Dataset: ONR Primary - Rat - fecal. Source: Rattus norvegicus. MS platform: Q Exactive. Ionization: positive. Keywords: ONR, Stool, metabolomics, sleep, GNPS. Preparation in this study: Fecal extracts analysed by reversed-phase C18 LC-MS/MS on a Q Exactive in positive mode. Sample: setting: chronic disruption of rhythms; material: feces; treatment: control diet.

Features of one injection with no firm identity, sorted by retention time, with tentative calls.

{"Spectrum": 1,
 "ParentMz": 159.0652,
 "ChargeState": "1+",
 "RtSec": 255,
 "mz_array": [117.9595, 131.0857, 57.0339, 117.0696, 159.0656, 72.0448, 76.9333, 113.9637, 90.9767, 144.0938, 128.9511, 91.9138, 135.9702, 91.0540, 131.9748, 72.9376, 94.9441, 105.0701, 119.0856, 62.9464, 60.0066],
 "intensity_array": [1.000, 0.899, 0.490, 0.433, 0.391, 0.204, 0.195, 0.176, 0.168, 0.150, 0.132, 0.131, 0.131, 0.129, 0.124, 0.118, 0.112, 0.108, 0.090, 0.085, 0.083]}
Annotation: Ion formula probably C7H11O4+. A better scan would help confirm this.

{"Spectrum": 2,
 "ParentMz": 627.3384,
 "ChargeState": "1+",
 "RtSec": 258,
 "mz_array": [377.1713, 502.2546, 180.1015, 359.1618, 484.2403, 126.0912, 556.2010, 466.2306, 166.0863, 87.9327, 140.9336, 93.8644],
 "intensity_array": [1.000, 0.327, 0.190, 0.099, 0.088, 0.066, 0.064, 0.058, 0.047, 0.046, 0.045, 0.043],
 "ann": ["C19H25N2O6+", "C26H36N3O7+ (loss of C7H11NO)", "C10H14NO2+", "C19H23N2O5+", "", "C7H12NO+", "", "", "C9H12NO2+", "", "", ""]}
Annotation: Ion formula probably C33H47N4O8+. (p = 0.63)

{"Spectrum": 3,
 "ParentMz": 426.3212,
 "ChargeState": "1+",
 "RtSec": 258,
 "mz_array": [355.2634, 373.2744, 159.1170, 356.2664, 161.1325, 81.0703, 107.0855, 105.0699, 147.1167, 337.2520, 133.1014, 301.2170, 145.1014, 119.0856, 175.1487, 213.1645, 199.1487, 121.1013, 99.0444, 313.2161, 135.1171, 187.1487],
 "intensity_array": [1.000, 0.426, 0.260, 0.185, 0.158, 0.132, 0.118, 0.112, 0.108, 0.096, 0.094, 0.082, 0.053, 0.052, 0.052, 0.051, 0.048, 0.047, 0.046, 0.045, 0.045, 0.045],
 "ann": ["C24H35O2+ (loss of H9NO3)", "C24H37O3+ (loss of 2 H2O + NH3)", "C12H15+", "", "C12H17+", "C6H9+", "C8H11+", "C8H9+", "C11H15+", "C24H33O+ (loss of H11NO4)", "C10H13+", "", "C11H13+", "C9H11+", "C13H19+", "C16H21+", "C15H19+", "C9H13+", "C5H7O2+", "C21H29O2+ (loss of C3H15NO3)", "C10H15+", "C14H19+"]}
Annotation: [M+NH4]+ of C24H40O5, probably Muricholic acid, CC(CCC(=O)O)C1CCC2C3C(O)C(O)C4CC(O)CCC4(C)C3CCC12C. (p = 0.72).
Candidates for C24H40O5 [M+NH4]+, with the chance of each: Muricholic acid, CC(CCC(=O)O)C1CCC2C3C(O)C(O)C4CC(O)CCC4(C)C3CCC12C: 72% | CC(CCC(=O)O)C1CCC2C3C(O)CC4CC(O)CCC4(C)C3C(O)CC12C: 5% | something else: 23%

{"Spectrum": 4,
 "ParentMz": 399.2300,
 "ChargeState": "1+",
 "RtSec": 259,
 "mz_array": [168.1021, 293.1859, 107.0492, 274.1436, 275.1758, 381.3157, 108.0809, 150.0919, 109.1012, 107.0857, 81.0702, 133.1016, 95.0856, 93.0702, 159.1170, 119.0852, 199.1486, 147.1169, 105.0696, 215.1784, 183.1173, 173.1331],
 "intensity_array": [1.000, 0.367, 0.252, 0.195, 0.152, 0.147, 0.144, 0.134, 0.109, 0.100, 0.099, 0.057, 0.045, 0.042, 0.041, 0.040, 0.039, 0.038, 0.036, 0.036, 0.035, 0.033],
 "ann": ["C9H14NO2+", "C16H25N2O3+ (loss of C7H6O)", "C7H7O+", "C16H20NO3+ (loss of C7H11NO)", "C16H23N2O2+ (loss of C7H8O2)", "", "C7H10N+", "C9H12NO+", "C8H13+", "C8H11+", "C6H9+", "C10H13+", "C7H11+", "C7H9+", "C12H15+", "", "", "", "", "", "", ""]}
Annotation: Likely formula C23H30N2O4 ([M+H]+, ion C23H31N2O4+). (p = 0.80)

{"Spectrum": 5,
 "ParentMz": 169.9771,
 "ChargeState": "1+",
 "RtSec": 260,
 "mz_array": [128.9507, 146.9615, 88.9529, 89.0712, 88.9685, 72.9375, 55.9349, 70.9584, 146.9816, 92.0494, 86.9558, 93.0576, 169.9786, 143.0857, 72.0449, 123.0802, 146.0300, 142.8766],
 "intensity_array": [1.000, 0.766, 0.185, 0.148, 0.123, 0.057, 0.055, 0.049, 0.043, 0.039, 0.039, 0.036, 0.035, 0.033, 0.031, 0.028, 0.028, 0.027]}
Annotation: Likely inorganic or metal-containing ion. (p = 0.80)

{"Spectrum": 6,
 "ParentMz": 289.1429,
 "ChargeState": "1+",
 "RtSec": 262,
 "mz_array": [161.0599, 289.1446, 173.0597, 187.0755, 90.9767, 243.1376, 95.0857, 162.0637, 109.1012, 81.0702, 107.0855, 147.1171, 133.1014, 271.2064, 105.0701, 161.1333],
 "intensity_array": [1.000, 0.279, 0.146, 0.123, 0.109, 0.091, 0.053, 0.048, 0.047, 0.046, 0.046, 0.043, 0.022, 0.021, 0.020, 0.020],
 "ann": ["C10H9O2+ (loss of C7H12O2)", "C17H21O4+ (precursor)", "C11H9O2+ (loss of C6H12O2)", "C12H11O2+ (loss of C5H10O2)", "", "C16H19O2+ (loss of CH2O2)", "C7H11+ (loss of C10H10O4)", "", "C8H13+ (loss of C9H8O4)", "C6H9+", "C8H11+ (loss of C9H10O4)", "C11H15+ (loss of C6H6O4)", "", "", "", ""]}
Annotation: Tentatively CC1(C(=O)O)CCCC2(C)c3ccc(O)cc3C(=O)CC12 (C17H20O4, [M+H]+). (p = 0.64).
Candidates for C17H20O4 [M+H]+, with the chance of each: CC1(C(=O)O)CCCC2(C)c3ccc(O)cc3C(=O)CC12: 64% | CC1(C(=O)O)CCCC2(C)c3cc(O)ccc3C(=O)CC12 (in silico): 3% | something else: 33%

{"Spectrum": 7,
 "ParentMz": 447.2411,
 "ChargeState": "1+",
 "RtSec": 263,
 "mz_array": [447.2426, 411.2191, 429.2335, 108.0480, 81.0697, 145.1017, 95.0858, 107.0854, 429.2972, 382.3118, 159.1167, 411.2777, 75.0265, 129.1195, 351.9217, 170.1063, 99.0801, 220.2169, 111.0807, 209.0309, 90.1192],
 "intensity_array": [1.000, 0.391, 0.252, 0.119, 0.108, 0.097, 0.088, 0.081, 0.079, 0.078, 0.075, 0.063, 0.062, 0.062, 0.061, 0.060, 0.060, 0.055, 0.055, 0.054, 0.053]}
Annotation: Fragments with one fitting formula: 159.1167 C12H15+, 145.1017 C11H13+, 111.0807 C7H11O+, 107.0854 C8H11+, 95.0858 C7H11+, 81.0697 C6H9+. No confident formula. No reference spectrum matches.

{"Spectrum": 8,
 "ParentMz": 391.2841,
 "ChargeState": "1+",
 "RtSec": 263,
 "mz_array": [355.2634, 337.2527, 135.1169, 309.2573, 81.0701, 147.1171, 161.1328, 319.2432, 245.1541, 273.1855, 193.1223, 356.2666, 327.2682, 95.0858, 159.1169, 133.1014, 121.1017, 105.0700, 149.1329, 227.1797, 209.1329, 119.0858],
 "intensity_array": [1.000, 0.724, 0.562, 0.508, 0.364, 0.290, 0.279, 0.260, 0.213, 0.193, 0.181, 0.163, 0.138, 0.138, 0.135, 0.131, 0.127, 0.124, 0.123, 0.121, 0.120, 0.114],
 "ann": ["C24H35O2+ (loss of 2 H2O)", "C24H33O+ (loss of 3 H2O)", "C10H15+", "C23H33+ (loss of CH6O4)", "C6H9+", "C11H15+", "C12H17+", "C24H31+ (loss of H8O4)", "C16H21O2+ (loss of C8H18O2)", "C18H25O2+ (loss of C6H14O2)", "C12H17O2+ (loss of C12H22O2)", "", "C23H35O+ (loss of CH2O2 + H2O)", "C7H11+", "C12H15+", "C10H13+", "C9H13+", "C8H9+", "C11H17+", "C17H23+ (loss of C7H16O4)", "C16H17+ (loss of C8H22O4)", "C9H11+"]}
Annotation: Likely formula C24H38O4 ([M+H]+, ion C24H39O4+). Class: Steroids and steroid derivatives. (p = 0.89).
Candidates for C24H38O4 [M+H]+, with the chance of each: Apocholic acid, CC(CCC(=O)O)C1CCC2=C3CCC4CC(O)CCC4(C)C3CC(O)C21C: 30% | CC(CCC(=O)O)C1CCC2C3CCC4CCCCC4(C)C3C(=O)C(O)C12C: 8% | 3beta-Hydroxy-11-oxo-5beta-cholan-24-oic Acid, CC(CCC(=O)O)C1CCC2C3CCC4CC(O)CCC4(C)C3C(=O)CC12C: 6% | 3a,7k-chenodeoxy-cholic-acid, CC(CCC(=O)O)C1CCC2C3C(=O)CC4CC(O)CCC4(C)C3CCC12C: 4% | something else: 52%

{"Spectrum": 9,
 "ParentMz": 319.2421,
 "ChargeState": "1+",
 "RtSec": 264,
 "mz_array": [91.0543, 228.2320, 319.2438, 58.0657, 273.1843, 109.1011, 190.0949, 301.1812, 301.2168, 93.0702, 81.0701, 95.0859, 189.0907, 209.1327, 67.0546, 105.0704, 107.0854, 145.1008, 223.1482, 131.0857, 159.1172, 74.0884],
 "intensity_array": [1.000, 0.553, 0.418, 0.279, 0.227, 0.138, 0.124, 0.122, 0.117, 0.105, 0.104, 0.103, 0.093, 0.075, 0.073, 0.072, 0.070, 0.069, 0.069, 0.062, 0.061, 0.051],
 "ann": ["C7H7+", "", "C24H31+ (precursor)", "", "", "C8H13+", "", "", "", "C7H9+", "C6H9+", "C7H11+", "", "C16H17+ (loss of C8H14)", "C5H7+", "C8H9+", "C8H11+", "C11H13+ (loss of C13H18)", "C17H19+ (loss of C7H12)", "C10H11+ (loss of C14H20)", "C12H15+ (loss of C12H16)", ""]}
Annotation: Ion formula probably C24H31+. This ion alone may not settle the call. (p = 0.80)

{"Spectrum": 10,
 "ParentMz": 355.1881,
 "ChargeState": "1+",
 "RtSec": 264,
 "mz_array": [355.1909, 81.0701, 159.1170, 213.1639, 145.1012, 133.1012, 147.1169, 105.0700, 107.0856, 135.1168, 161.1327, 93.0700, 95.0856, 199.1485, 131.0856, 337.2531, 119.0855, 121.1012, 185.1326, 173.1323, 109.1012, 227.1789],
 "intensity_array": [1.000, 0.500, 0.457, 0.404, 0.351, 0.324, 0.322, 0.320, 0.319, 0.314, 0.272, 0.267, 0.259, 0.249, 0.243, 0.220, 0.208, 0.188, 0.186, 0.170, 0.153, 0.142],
 "ann": ["C20H28NaO4+ (precursor)", "C6H9+", "C12H15+ (loss of C8H13NaO4)", "C16H21+ (loss of C4H7NaO4)", "C11H13+", "C10H13+", "C11H15+", "C8H9+", "C8H11+", "C10H15+", "C12H17+ (loss of C8H11NaO4)", "C7H9+", "C7H11+", "C15H19+ (loss of C5H9NaO4)", "C10H11+", "", "C9H11+", "C9H13+", "C14H17+ (loss of C6H11NaO4)", "C13H17+ (loss of C7H11NaO4)", "C8H13+", "C17H23+ (loss of C3H5NaO4)"]}
Annotation: Likely formula C20H28O4 ([M+Na]+, ion C20H28NaO4+). (p = 0.77)

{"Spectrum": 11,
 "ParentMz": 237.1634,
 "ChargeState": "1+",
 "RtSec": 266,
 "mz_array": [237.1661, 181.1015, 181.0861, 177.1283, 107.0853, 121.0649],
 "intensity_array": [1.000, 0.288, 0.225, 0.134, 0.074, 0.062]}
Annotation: Neutral losses: C4H8 to 181.1015. Fragments with one fitting formula: 107.0853 C8H11+. No confident formula. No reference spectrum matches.

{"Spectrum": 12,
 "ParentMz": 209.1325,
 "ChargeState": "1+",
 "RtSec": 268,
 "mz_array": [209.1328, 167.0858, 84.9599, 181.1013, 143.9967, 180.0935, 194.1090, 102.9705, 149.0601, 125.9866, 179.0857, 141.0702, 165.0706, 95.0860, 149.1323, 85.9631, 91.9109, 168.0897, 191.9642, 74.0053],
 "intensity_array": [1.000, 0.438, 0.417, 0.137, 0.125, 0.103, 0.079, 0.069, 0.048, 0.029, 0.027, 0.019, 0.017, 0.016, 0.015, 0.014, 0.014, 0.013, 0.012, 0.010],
 "ann": ["C16H17+ (precursor)", "C13H11+ (loss of C3H6)", "", "C14H13+ (loss of C2H4)", "", "C14H12+•", "C15H14+•", "", "", "", "C14H11+ (loss of C2H6)", "C11H9+ (loss of C5H8)", "", "", "", "", "", "", "", ""]}
Annotation: Ion formula probably C16H17+. (p = 0.70)

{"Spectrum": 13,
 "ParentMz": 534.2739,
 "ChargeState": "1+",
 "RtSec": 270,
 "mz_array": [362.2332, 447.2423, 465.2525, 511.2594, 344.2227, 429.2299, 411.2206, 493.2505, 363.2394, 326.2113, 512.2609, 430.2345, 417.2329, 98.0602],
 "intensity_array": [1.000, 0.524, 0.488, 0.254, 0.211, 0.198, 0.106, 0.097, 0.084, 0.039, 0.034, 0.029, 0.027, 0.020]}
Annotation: No confident formula. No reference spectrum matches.

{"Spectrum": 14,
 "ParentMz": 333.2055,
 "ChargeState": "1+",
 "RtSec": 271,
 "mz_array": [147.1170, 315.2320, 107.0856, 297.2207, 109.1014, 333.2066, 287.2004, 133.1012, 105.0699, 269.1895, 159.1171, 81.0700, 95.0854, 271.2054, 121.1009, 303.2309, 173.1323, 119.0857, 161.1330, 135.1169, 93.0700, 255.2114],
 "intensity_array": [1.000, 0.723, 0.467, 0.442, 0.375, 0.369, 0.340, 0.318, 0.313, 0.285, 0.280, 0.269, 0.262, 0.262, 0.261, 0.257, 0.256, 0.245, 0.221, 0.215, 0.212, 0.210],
 "ann": ["C11H15+ (loss of C9H14O4)", "", "C8H11+", "", "C8H13+", "C20H29O4+ (precursor)", "C19H27O2+ (loss of CH2O2)", "C10H13+", "C8H9+", "C19H25O+ (loss of CH2O2 + H2O)", "C12H15+ (loss of C8H14O4)", "C6H9+", "C7H11+", "C19H27O+ (loss of CH2O3)", "C9H13+", "", "C13H17+ (loss of C7H12O4)", "C9H11+", "C12H17+ (loss of C8H12O4)", "C10H15+ (loss of C10H14O4)", "C7H9+", "C19H27+ (loss of CH2O4)"]}
Annotation: Ion formula probably C20H29O4+. (p = 0.76)

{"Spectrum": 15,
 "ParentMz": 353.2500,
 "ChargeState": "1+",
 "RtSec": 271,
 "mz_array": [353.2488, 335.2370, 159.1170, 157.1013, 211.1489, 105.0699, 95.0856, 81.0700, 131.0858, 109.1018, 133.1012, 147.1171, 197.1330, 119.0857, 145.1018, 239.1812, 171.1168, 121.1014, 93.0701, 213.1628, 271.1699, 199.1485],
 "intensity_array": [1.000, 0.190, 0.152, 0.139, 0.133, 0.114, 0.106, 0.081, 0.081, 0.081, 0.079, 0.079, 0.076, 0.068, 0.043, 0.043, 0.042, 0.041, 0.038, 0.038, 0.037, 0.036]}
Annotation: Fragments with one fitting formula: 147.1171 C11H15+, 145.1018 C11H13+, 133.1012 C10H13+, 131.0858 C10H11+, 121.1014 C9H13+, 119.0857 C9H11+, 109.1018 C8H13+, 105.0699 C8H9+, 95.0856 C7H11+, 93.0701 C7H9+, 81.0700 C6H9+. No confident formula. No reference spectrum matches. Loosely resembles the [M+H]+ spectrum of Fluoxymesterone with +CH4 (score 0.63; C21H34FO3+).

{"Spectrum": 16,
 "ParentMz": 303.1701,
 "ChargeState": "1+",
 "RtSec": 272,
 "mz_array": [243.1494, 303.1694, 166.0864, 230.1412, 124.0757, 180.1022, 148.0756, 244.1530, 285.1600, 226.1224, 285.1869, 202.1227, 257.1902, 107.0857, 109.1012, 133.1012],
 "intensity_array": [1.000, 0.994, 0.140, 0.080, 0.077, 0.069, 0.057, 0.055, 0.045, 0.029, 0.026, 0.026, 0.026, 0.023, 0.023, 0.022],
 "ann": ["C15H19N2O+ (loss of C2H4O2)", "C17H23N2O3+ (precursor)", "C9H12NO2+ (loss of C8H11NO)", "", "C7H10NO+ (loss of C10H13NO2)", "C10H14NO2+ (loss of C7H9NO)", "C9H10NO+ (loss of C8H13NO2)", "", "C17H21N2O2+ (loss of H2O)", "", "", "", "", "", "", ""]}
Annotation: Tentatively CCC1=C(C)C(=O)NC1=Cc1[nH]c(C)c(CCC(=O)O)c1C or a related isomer (C17H22N2O3, [M+H]+). (p = 0.51).
Candidates for C17H22N2O3 [M+H]+, with the chance of each: CCC1=C(C)C(=O)NC1=Cc1[nH]c(C)c(CCC(=O)O)c1C: 29% | CCC1=C(CC)C(=Cc2[nH]cc(CCC(=O)O)c2C)NC1=O: 5% | CCC1=C(C)C(=O)NC1=Cc1cc(C)c(CCCC(=O)O)[nH]1: 4% | something else: 62%

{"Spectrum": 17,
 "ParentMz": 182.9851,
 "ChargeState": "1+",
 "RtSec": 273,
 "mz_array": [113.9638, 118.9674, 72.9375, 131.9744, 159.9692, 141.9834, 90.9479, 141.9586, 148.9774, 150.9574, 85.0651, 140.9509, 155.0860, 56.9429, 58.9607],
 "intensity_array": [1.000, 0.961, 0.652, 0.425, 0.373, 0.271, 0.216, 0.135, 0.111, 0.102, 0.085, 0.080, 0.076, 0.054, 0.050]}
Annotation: Likely inorganic or metal-containing ion. (p = 0.80)

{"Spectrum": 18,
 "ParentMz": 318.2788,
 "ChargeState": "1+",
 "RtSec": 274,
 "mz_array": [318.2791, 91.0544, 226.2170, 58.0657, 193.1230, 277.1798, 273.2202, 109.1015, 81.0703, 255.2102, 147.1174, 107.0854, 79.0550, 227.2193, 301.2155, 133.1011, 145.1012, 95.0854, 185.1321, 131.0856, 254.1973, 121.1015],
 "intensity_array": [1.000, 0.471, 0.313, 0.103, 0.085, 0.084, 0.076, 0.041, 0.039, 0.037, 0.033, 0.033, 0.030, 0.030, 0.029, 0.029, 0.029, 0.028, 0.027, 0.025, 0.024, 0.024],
 "ann": ["C21H36NO+ (precursor)", "C7H7+", "C14H28NO+ (loss of C7H8)", "C3H8N+", "", "", "", "C8H13+", "C6H9+", "C19H27+ (loss of C2H9NO)", "C11H15+ (loss of C10H21NO)", "C8H11+", "C6H7+", "", "", "C10H13+ (loss of C11H23NO)", "C11H13+ (loss of C10H23NO)", "C7H11+", "", "C10H11+ (loss of C11H25NO)", "", "C9H13+ (loss of C12H23NO)"]}
Annotation: Likely formula C21H36NO ([M]+, ion C21H36NO+). (p = 0.85).
Candidates for C21H36NO [M]+, with the chance of each: CC(=O)CCCCCCCCCC[N+](C)(C)Cc1ccccc1 (in silico): 23% | something else: 77%

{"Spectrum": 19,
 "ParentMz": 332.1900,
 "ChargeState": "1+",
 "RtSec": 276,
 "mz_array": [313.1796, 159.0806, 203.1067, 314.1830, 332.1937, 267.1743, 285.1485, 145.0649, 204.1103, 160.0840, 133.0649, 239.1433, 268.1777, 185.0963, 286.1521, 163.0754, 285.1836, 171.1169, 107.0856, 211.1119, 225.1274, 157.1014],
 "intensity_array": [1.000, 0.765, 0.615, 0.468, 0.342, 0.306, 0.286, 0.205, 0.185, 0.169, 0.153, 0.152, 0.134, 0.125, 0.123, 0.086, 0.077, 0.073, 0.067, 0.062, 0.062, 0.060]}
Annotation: Probably not a sample metabolite as such: calcium adduct ion, CaC18H30NO2+. (p = 0.54)

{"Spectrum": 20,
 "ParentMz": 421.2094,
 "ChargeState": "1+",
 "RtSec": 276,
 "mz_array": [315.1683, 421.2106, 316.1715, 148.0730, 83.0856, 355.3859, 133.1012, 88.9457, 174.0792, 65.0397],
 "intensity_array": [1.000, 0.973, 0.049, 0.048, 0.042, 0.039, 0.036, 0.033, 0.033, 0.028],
 "ann": ["C16H24N2NaO3+ (loss of C7H6O)", "C23H30N2NaO4+ (precursor)", "", "C7H11NNaO+", "C6H11+", "", "", "", "", ""]}
Annotation: Likely formula C23H30N2O4 ([M+Na]+, ion C23H30N2NaO4+). (p = 0.75)

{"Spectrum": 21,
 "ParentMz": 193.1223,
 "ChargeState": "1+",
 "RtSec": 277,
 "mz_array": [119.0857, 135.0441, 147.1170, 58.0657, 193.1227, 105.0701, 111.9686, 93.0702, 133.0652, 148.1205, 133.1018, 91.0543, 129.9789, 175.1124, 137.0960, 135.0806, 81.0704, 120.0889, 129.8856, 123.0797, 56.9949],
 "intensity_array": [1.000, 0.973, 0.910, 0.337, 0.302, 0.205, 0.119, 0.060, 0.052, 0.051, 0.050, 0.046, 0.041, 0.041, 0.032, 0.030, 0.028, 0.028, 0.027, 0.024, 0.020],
 "ann": ["C9H11+ (loss of C3H6O2)", "C8H7O2+ (loss of C4H10)", "C11H15+ (loss of CH2O2)", "", "C12H17O2+ (precursor)", "C8H9+ (loss of C4H8O2)", "", "C7H9+ (loss of C5H8O2)", "C9H9O+ (loss of C3H8O)", "", "C10H13+ (loss of C2H4O2)", "C7H7+ (loss of C5H10O2)", "", "C12H15O+ (loss of H2O)", "", "", "", "", "", "", ""]}
Annotation: Likely formula C12H16O2 ([M+H]+, ion C12H17O2+). (p = 0.89)

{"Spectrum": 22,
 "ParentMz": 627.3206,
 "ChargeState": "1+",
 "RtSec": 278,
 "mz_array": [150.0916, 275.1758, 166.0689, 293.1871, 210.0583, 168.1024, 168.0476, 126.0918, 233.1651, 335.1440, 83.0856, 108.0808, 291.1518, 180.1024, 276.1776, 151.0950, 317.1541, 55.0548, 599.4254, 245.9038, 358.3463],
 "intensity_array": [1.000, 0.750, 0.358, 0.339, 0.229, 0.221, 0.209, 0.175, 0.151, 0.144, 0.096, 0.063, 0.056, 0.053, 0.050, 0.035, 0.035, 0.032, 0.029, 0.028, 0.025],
 "ann": ["C9H12NO+", "C16H23N2O2+", "C9H12NS+", "C16H25N2O3+", "C10H12NO2S+", "C9H14NO2+", "C8H10NOS+", "C7H12NO+", "C14H21N2O+", "", "C6H11+", "C7H10N+", "C16H23N2OS+", "C10H14NO2+", "", "", "", "", "", "", ""]}
Annotation: Ion formula probably C33H47N4O6S+. (p = 0.81)
